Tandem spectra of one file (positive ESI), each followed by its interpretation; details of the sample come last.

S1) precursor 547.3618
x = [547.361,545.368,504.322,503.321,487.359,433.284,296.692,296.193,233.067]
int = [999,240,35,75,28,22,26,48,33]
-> The ion is C27H56KO8+. This ion alone may not settle the call. RT 8.9 min.

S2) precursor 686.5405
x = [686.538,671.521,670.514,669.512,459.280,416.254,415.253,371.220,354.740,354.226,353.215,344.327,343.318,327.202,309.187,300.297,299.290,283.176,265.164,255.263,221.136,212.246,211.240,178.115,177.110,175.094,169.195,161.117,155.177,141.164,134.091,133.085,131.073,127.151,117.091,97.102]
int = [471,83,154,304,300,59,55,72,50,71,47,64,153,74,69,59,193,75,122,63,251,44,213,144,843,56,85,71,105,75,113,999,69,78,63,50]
annotation = ["C35H76NO11+ precursor","","C34H72NO11+ loss of CH4","C35H73O11+ loss of NH3","C20H43O11+","","C18H39O10+","","","C19H32NO5+","C16H33O8+","","C21H43O3+","C14H31O8+","C21H25O2+","","","C12H27O7+","C12H25O6+","","C10H21O5+","","C15H31+","","","C8H15O4+","C12H25+","C8H17O3+","","C10H21+","","C6H13O3+","","","C6H13O2+","C7H13+"]
-> Ion C35H76NO11+, likely [M+NH4]+ of C35H72O11; structure open. This scan alone may not settle the call. RT 9.7 min.
Structure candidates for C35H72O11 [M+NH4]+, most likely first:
- CCCCCCCCCCCCCCCOCCOCCOCCOCCOCCOCCOCCOCCOCCOCCO 33%
- none of these 67%

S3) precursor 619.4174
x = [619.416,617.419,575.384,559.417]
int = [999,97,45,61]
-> Best ion formula, uncertain: C31H64KO9+. This ion alone may not settle the call. RT 9.9 min.

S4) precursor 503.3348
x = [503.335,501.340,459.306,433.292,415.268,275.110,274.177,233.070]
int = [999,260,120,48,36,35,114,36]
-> Best ion formula, uncertain: C25H52KO7+. This ion alone may not settle the call. RT 9.0 min.

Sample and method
Study organism: Homo sapiens
Mass spectrometer: maXis
Material: child mattress dust
Health: no asthma
Project: Mattress Dust
